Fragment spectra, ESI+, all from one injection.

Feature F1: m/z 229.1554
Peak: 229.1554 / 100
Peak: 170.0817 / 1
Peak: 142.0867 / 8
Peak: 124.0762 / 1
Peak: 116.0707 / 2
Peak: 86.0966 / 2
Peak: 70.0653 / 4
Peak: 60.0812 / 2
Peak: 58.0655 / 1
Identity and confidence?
[M]+ of C11H21N2O3; best candidate, uncertain: Tmap, CC(C(=O)N1CCCC1C(=O)[O-])[N+](C)(C)C. Class: Carboxylic acids and derivatives. Observed at 7.6 min. Energy setting: 30.
Fragment ions: 58.0655 = C3H8N+ | 60.0812 = C3H10N+ | 70.0653 = C4H8N+ | 86.0966 = C5H12N+ | 116.0707 = C5H10NO2+ | 124.0762 = C7H10NO+ | 142.0867 = C7H12NO2+ (loss of C4H9NO) | 170.0817 = C8H12NO3+ (loss of C3H9N) | 229.1554 = C11H21N2O3+ precursor
Ranked candidates for C11H20N2O3 [M]+: Tmap, CC(C(=O)N1CCCC1C(=O)[O-])[N+](C)(C)C: 70% | not listed: 30%

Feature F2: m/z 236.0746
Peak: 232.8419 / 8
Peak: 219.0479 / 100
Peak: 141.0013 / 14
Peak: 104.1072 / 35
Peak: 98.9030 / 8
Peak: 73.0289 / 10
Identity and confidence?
The ion is C12H14NO2S+. A better scan would help confirm this. Observed at 7.4 min. Energy setting: 30.
Fragment ions: 73.0289 = C3H5O2+ | 141.0013 = C6H5O2S+ (loss of C6H9N) | 219.0479 = C12H11O2S+ (loss of NH3)

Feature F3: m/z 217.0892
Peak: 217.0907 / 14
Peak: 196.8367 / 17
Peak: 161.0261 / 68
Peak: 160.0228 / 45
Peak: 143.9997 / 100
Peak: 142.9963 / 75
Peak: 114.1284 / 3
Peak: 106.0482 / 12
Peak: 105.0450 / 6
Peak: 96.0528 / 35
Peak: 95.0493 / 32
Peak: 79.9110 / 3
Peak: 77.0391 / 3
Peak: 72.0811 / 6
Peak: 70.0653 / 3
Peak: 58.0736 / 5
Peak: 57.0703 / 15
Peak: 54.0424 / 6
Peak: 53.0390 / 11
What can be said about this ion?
Likely magnesium adduct ion: MgC4H16N3O4Na+. Observed at 7.3 min. Energy setting: 30.

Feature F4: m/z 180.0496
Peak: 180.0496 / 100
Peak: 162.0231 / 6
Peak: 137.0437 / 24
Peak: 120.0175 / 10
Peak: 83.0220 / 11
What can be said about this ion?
Ion C4H7N5NaO2+, likely [M+Na]+ of C4H7N5O2; structure open. Observed at 7.6 min. Energy setting: 30.
Fragment ions: 120.0175 = C3H3N3NaO+ (loss of CH4N2O) | 180.0496 = C4H7N5NaO2+ precursor

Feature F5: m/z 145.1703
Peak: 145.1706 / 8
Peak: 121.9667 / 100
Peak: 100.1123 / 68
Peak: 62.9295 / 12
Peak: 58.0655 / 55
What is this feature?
Ion C8H21N2+, likely [M+H]+ of C8H20N2; structure open. Class: Organonitrogen compounds. Observed at 7.4 min. Energy setting: 30.
Fragment ions: 58.0655 = C3H8N+ (loss of C5H13N) | 100.1123 = C6H14N+ (loss of C2H7N) | 145.1706 = C8H21N2+ precursor
Ranked candidates for C8H20N2 [M+H]+: 1-N,1-N,3-N,3-N-tetramethylbutane-1,3-diamine, CC(CCN(C)C)N(C)C: 12% | 1-N,3-N-diethylbutane-1,3-diamine, CCNCCC(C)NCC: 3% | not listed: 85%

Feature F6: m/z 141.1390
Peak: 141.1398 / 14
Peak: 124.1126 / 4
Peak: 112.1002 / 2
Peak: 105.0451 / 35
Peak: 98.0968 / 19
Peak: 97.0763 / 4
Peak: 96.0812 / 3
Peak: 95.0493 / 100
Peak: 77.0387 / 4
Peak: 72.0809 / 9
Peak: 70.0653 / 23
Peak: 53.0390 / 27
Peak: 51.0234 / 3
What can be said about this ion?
Ion C8H17N2+, likely [M+H]+ of C8H16N2; structure open. Some main peaks are unassigned, so the spectrum may be mixed. The spectrum may be mixed. Observed at 7.5 min. Energy setting: 30.

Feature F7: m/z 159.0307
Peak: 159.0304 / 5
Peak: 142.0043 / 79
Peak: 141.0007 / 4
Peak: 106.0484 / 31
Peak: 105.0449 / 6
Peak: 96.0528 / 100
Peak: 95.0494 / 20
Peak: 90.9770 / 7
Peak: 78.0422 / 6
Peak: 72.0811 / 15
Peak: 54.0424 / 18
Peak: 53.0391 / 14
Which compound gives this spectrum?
Neutral losses: NH3 to 142.0043. Small ions: 95.0494 C6H7O+, 53.0391 C4H5+. Observed at 7.5 min. Energy setting: 30.

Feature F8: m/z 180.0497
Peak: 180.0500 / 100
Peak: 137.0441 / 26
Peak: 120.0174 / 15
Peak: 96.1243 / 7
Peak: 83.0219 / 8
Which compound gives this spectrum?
Ion C4H7N5NaO2+, likely [M+Na]+ of C4H7N5O2; structure open. Observed at 7.5 min. Energy setting: 30.
Fragment ions: 120.0174 = C3H3N3NaO+ (loss of CH4N2O) | 180.0500 = C4H7N5NaO2+ precursor

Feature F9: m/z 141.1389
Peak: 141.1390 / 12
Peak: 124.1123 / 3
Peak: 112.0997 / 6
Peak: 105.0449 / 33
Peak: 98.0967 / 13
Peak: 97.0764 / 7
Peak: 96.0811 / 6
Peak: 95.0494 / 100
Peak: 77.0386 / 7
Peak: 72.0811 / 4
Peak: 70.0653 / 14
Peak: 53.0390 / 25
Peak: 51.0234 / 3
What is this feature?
Ion C8H17N2+, likely [M+H]+ of C8H16N2; structure open. Some main peaks are unassigned, so the spectrum may be mixed. The spectrum may be mixed. Observed at 7.3 min. Energy setting: 30.

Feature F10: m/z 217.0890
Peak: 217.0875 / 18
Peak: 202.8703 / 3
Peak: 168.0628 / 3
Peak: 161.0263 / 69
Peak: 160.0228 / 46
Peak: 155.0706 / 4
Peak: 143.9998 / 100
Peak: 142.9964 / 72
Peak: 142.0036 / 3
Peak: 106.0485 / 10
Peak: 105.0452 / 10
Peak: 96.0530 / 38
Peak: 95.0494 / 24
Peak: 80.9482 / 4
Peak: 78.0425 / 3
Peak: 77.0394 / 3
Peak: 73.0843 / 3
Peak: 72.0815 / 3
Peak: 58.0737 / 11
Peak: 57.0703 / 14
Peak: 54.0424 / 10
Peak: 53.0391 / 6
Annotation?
Likely magnesium adduct ion: MgC4H16N3O4Na+. Observed at 7.4 min. Energy setting: 30.

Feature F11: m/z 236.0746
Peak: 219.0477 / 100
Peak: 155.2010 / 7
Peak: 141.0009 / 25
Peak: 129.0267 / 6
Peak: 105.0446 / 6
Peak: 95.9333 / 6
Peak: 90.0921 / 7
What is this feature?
Ion formula probably C12H14NO2S+. Observed at 7.4 min. Energy setting: 30.
Fragment ions: 141.0009 = C6H5O2S+ (loss of C6H9N) | 219.0477 = C12H11O2S+ (loss of NH3)

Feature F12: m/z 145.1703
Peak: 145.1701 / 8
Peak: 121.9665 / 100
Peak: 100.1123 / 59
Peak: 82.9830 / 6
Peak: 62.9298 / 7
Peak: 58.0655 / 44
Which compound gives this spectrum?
Ion formula probably C8H21N2+. Observed at 7.5 min. Energy setting: 30.
Fragment ions: 58.0655 = C3H8N+ (loss of C5H13N) | 100.1123 = C6H14N+ (loss of C2H7N) | 145.1701 = C8H21N2+ precursor
Ranked candidates for C8H20N2 [M+H]+: 1-N,1-N,3-N,3-N-tetramethylbutane-1,3-diamine, CC(CCN(C)C)N(C)C: 10% | N',N'-dimethylhexane-1,6-diamine, CN(C)CCCCCCN: 7% | N,N'-diethylbutane-1,4-diamine, CCNCCCCNCC: 4% | not listed: 79%

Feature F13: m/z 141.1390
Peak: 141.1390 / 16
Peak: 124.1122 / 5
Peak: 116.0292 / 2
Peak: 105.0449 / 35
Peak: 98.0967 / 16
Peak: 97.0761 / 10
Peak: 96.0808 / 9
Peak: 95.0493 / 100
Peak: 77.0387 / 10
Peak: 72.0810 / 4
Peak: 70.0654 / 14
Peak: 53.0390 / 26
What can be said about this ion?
Ion C8H17N2+, likely [M+H]+ of C8H16N2; structure open. Some main peaks are unassigned, so the spectrum may be mixed. The spectrum may be mixed. Observed at 7.4 min. Energy setting: 30.

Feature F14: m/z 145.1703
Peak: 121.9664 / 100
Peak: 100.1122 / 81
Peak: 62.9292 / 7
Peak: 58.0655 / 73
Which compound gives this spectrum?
Ion C8H21N2+, likely [M+H]+ of C8H20N2; structure open. Observed at 7.5 min. Energy setting: 30.
Fragment ions: 58.0655 = C3H8N+ (loss of C5H13N) | 100.1122 = C6H14N+ (loss of C2H7N)
Ranked candidates for C8H20N2 [M+H]+: 1-N,1-N,3-N,3-N-tetramethylbutane-1,3-diamine, CC(CCN(C)C)N(C)C: 12% | 1-N,3-N-diethylbutane-1,3-diamine, CCNCCC(C)NCC: 3% | not listed: 85%

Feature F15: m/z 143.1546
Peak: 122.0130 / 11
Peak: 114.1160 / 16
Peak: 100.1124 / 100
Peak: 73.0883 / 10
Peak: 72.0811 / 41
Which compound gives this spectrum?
Ion C8H19N2+, likely [M+H]+ of C8H18N2; structure open. Observed at 7.4 min. Energy setting: 30.
Fragment ions: 72.0811 = C4H10N+ (loss of C4H9N) | 100.1124 = C6H14N+ (loss of C2H5N)

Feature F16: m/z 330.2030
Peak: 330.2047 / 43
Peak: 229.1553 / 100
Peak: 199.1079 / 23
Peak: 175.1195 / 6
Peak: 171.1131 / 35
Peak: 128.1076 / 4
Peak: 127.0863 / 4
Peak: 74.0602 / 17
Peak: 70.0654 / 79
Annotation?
Ion C15H28N3O5+, likely [M+H]+ of C15H27N3O5; structure open. Class: Carboxylic acids and derivatives. Observed at 7.5 min. Energy setting: 30.
Fragment ions: 70.0654 = C4H8N+ | 74.0602 = C3H8NO+ | 127.0863 = C6H11N2O+ | 128.1076 = C7H14NO+ | 171.1131 = C8H15N2O2+ | 199.1079 = C9H15N2O3+ | 229.1553 = C11H21N2O3+ | 330.2047 = C15H28N3O5+ precursor
Ranked candidates for C15H27N3O5 [M+H]+: Thr-Pro-Ile, CCC(C)C(NC(=O)C1CCCN1C(=O)C(N)C(C)O)C(=O)O: 27% | Thr-Pro-Leu, CC(C)CC(NC(=O)C1CCCN1C(=O)C(N)C(C)O)C(=O)O: 15% | not listed: 58%

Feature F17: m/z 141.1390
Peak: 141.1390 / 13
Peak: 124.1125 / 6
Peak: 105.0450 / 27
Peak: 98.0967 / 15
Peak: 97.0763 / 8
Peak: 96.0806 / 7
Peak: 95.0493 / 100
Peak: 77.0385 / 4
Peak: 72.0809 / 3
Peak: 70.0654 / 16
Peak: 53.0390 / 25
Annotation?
Ion C8H17N2+, likely [M+H]+ of C8H16N2; structure open. Some main peaks are unassigned, so the spectrum may be mixed. The spectrum may be mixed. Observed at 7.4 min. Energy setting: 30.

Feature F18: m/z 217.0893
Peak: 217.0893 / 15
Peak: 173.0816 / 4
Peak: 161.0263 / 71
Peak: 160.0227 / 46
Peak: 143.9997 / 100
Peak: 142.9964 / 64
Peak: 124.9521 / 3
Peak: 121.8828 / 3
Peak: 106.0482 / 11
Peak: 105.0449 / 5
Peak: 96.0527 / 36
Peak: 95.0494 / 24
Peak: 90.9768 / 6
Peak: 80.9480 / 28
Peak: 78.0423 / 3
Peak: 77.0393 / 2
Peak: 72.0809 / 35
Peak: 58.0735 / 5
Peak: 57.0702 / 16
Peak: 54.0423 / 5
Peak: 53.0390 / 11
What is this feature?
Neutral losses: C4H8 to 161.0263. Small ions: 95.0494 C6H7O+, 57.0702 C4H9+, 53.0390 C4H5+. Observed at 7.6 min. Energy setting: 30.

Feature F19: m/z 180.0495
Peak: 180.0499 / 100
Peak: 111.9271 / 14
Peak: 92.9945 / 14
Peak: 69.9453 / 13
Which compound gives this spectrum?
The ion is C4H7N5NaO2+. A better scan would help confirm this. Observed at 7.5 min. Energy setting: 30.

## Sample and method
Species: Homo sapiens
Instrument: Thermo Q Exactive Plus Orbitrap
Material: jejunum lumen supernatant
Time: time point 16
Method: HILIC, positive mode
Sample metadata: factor: Time point 16
Study: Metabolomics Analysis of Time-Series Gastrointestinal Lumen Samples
